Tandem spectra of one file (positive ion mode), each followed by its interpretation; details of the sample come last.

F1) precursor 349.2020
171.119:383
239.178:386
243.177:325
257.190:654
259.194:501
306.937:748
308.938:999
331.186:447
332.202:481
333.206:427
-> Composition C20H29O5+; not identified further. This scan alone may not settle the call. Much of the strong signal is not assigned to this ion. Retention 4.0 min.

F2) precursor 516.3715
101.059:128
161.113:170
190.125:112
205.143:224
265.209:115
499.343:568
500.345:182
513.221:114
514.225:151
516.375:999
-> Tentative composition C24H54NO10+. The call may need more than this one scan. Retention 3.9 min.

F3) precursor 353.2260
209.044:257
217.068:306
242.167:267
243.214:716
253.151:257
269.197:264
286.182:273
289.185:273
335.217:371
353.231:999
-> Precursor loses H2O to 335.217. Formula candidates: C19H33N2O2S+ (score 0.16, explains 49%). Retention 4.4 min.

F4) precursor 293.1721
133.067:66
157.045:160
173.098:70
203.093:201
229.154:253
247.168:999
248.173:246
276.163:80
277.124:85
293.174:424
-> Ion C17H25O4+, likely [M+H]+ of C17H24O4; structure open. This scan alone may not settle the call. (p = 0.77). Retention 3.8 min.
Peak formulas, by exact mass: 293.174: C17H25O4+ (precursor); 247.168: C16H23O2+

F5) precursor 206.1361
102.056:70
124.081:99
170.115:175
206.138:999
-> Composition C9H20NO4+; not identified further. This scan alone may not settle the call. Retention 4.4 min.

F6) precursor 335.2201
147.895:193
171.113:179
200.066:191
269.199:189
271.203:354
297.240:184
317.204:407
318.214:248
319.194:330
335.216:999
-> Precursor loses CH2O2 + H2O to 271.203. Retention 4.5 min.

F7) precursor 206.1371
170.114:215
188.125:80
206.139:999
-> Tentative composition C9H20NO4+. This scan alone may not settle the call. Retention 4.2 min.

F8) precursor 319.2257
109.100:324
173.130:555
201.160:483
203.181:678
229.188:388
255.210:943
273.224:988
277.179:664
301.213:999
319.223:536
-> Ion C20H31O3+, likely [M+H]+ of C20H30O3; structure open. (p = 0.80). Retention 4.3 min.
Peak formulas, by exact mass: 319.223: C20H31O3+ (precursor); 301.213: C20H29O2+; 277.179: C17H25O3+; 273.224: C19H29O+; 255.210: C19H27+; 203.181: C15H23+; 109.100: C8H13+

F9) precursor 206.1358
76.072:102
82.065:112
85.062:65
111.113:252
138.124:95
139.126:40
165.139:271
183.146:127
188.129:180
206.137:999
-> Tentative composition C9H20NO4+. This scan alone may not settle the call. Retention 4.3 min.

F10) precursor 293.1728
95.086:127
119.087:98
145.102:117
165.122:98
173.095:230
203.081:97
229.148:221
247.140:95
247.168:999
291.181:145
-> Tentative composition C17H25O4+. (p = 0.58). Retention 3.9 min.
Peak formulas, by exact mass: 247.168: C16H23O2+; 173.095: C12H13O+; 145.102: C11H13+; 119.087: C9H11+; 95.086: C7H11+

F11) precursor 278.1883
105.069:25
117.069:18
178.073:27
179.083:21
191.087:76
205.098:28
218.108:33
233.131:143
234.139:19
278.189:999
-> Composition C20H24N+; not identified further. Class: Dibenzocycloheptenes. This scan alone may not settle the call. (p = 0.94). Retention 4.1 min.
Peak formulas, by exact mass: 278.189: C20H24N+ (precursor); 233.131: C18H17+; 191.087: C15H11+; 117.069: C9H9+; 105.069: C8H9+

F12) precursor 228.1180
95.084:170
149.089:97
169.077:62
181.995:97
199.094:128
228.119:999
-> [M+Na]+ of C9H19NO4; best candidate, uncertain: Dexpanthenol, CC(C)(CO)C(O)C(=O)NCCCO. This ion alone may not settle the call. (p = 0.51). Retention 4.3 min.
Peak formulas, by exact mass: 228.119: C9H19NNaO4+ (precursor); 199.094: C8H16NaO4+

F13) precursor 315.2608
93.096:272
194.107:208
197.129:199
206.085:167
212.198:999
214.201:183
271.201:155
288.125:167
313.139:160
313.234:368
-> Tentative composition C17H35N2O3+. This scan alone may not settle the call. Much of the strong signal is not assigned to this ion. Retention 4.1 min.

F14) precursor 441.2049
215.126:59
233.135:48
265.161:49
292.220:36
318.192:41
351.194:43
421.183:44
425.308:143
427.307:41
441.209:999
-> No annotation. Retention 4.1 min.

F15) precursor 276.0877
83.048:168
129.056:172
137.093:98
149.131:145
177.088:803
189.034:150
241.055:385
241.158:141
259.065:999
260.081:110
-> Formula candidates: C14H15ClN3O+ (score 0.39, explains 61%). Retention 3.9 min.

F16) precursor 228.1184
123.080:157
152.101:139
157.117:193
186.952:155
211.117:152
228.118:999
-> Tentative composition C9H19NNaO4+. This ion alone may not settle the call. Retention 3.9 min.

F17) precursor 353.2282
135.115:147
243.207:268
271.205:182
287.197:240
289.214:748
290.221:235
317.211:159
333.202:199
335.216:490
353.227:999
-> Precursor loses H2O to 335.216, CH2O2 + H2O to 289.214. Formula candidates: C15H33N2O7+ (score 0.26, explains 74%). Retention 4.5 min.

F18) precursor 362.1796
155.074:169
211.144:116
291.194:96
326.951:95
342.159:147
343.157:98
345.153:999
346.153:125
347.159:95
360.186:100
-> Ion C16H28NO8+, likely [M+NH4]+ of C16H24O8; structure open. This scan alone may not settle the call. (p = 0.92). Retention 4.1 min.
Peak formulas, by exact mass: 346.153: C15H24NO8+; 345.153: C16H25O8+
Chance of each structure for C16H24O8 [M+NH4]+: 1,4,11,14-tetraoxacycloicosane-5,10,15,20-tetrone, O=C1CCCCC(=O)OCCOC(=O)CCCCC(=O)OCCO1, p=0.48; 1,6,11,16-tetraoxacycloicosane-2,5,12,15-tetrone, O=C1CCC(=O)OCCCCOC(=O)CCC(=O)OCCCCO1, p=0.03; something else, p=0.49

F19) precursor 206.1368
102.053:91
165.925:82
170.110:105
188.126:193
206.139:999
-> Tentative composition C9H20NO4+. This scan alone may not settle the call. Retention 4.4 min.

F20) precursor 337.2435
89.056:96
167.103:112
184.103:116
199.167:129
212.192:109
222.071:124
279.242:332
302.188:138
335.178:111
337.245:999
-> Composition C17H34N2NaO3+; not identified further. This ion alone may not settle the call. Retention 4.0 min.

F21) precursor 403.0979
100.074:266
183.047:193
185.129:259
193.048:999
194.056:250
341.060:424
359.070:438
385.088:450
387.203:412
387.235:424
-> Composition C20H19O9+; not identified further. This scan alone may not settle the call. Much of the strong signal is not assigned to this ion. Retention 4.2 min.

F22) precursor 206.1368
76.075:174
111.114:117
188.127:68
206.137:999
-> [M+H]+ of C9H19NO4; best candidate, uncertain: Dexpanthenol, CC(C)(CO)C(O)C(=O)NCCCO. (p = 0.51). Retention 4.4 min.
Peak formulas, by exact mass: 206.137: C9H20NO4+ (precursor); 188.127: C9H18NO3+; 76.075: C3H10NO+
Chance of each structure for C9H19NO4 [M+H]+: Dexpanthenol, CC(C)(CO)C(O)C(=O)NCCCO, p=0.51; something else, p=0.49

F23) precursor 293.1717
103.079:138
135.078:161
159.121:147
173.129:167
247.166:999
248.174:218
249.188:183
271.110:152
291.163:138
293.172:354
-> Composition C17H25O4+; not identified further. This scan alone may not settle the call. Much of the strong signal is not assigned to this ion. Retention 3.9 min.

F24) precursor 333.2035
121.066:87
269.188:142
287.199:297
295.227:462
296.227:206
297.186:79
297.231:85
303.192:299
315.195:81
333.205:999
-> Tentative composition C20H29O4+. Retention 4.4 min.

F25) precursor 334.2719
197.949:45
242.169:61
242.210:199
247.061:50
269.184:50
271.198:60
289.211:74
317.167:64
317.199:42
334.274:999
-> Tentative composition C21H36NO2+. The call may need more than this one scan. Retention 4.1 min.

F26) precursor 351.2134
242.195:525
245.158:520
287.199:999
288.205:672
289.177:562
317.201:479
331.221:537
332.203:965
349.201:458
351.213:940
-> Composition C20H31O5+; not identified further. This scan alone may not settle the call. Much of the strong signal is not assigned to this ion. Retention 4.4 min.

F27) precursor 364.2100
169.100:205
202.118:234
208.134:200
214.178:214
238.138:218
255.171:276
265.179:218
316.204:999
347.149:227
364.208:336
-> Tentative composition C20H30NO5+. This scan alone may not settle the call. Retention 4.2 min.

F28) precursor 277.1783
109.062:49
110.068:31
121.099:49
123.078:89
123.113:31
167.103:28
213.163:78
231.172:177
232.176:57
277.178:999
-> Tentative composition C17H25O3+. (p = 0.51). Retention 4.3 min.
Peak formulas, by exact mass: 277.178: C17H25O3+ (precursor); 231.172: C16H23O+; 213.163: C16H21+; 123.078: C8H11O+; 121.099: C9H13+

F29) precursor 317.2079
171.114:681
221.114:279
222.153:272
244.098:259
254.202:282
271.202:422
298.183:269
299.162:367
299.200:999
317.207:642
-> Tentative composition C20H29O3+. This scan alone may not settle the call. Much of the strong signal is not assigned to this ion. Retention 4.4 min.

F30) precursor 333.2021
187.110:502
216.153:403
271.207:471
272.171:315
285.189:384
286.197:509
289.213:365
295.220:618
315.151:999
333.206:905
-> Composition C20H29O4+; not identified further. This scan alone may not settle the call. Much of the strong signal is not assigned to this ion. Retention 4.4 min.

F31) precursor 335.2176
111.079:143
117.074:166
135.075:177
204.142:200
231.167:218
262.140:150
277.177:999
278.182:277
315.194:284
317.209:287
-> Tentative composition C20H31O4+. This scan alone may not settle the call. Much of the strong signal is not assigned to this ion. Retention 4.3 min.

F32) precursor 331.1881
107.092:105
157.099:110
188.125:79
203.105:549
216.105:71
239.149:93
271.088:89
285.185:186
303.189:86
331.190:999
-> Composition C20H27O4+; not identified further. This scan alone may not settle the call. Retention 4.4 min.

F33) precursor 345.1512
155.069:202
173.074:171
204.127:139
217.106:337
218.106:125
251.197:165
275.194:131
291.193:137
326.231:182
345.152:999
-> Tentative composition C16H25O8+. This scan alone may not settle the call. Retention 4.1 min.

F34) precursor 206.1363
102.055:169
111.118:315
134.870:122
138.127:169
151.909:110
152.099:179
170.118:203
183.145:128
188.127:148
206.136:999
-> Tentative composition C9H20NO4+. This scan alone may not settle the call. (p = 0.71). Retention 4.3 min.
Peak formulas, by exact mass: 206.136: C9H20NO4+ (precursor); 188.127: C9H18NO3+; 170.118: C9H16NO2+; 111.118: C8H15+; 102.055: C4H8NO2+
Chance of each structure for C9H19NO4 [M+H]+: Dexpanthenol, CC(C)(CO)C(O)C(=O)NCCCO, p=0.38; something else, p=0.62

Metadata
Source: Homo sapiens
MS platform: maXis
Preparation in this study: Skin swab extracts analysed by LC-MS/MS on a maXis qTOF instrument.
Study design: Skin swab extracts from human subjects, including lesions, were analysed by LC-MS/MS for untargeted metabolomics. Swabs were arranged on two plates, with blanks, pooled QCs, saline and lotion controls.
Material: skin swab extract
Title: skin swabs
